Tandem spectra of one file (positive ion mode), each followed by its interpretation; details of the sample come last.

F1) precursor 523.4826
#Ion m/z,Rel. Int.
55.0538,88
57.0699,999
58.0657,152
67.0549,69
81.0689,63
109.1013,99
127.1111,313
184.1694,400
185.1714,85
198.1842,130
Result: Formula candidates: C32H63N2O3+ (80% of fragment height). The first would be C32H62N2O3 as [M+H]+. Assuming C32H63N2O3+: main product ions: 184.1694 C11H22NO+, 127.1111 C8H15O+, 58.0657 C3H8N+, 57.0699 C4H9+. tR 5.4 min.

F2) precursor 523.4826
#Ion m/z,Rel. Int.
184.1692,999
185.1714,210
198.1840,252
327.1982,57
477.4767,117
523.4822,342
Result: Precursor loses CH2O2 to 477.4767. Formula candidates: C32H63N2O3+ (55% of fragment height). The first would be C32H62N2O3 as [M+H]+. Assuming C32H63N2O3+: fragment formulas: 477.4767 C31H61N2O+, 198.1840 C12H24NO+, 184.1692 C11H22NO+. tR 5.4 min.

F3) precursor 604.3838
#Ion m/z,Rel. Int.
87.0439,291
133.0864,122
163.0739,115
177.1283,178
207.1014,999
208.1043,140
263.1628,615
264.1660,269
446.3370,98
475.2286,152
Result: Main product ions: 263.1628 C16H23O3+, 207.1014 C12H15O3+. Likely Cc1cc(CCC(=O)OCCOCCOCCOC(=O)CCc2cc(C)c(O)c(C(C)(C)C)c2)cc(C(C)(C)C)c1O (C34H50O8, [M+NH4]+). (p = 0.70). tR 5.4 min.
Candidates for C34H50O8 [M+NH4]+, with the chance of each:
  0.70 Cc1cc(CCC(=O)OCCOCCOCCOC(=O)CCc2cc(C)c(O)c(C(C)(C)C)c2)cc(C(C)(C)C)c1O
  0.05 Cc1cc(O)c(C(C)(C)C)cc1CCC(=O)OCCOCCOCCOC(=O)CCc1cc(C(C)(C)C)c(O)cc1C
  0.25 not listed

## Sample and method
Sample origin: Tunicata
Acquired on: 6545 Q-TOF LC/MS
Preparation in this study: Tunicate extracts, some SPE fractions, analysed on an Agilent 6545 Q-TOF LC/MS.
Method: Agilent 6545 Q-TOF LC/MS
Material: tunicate
Study: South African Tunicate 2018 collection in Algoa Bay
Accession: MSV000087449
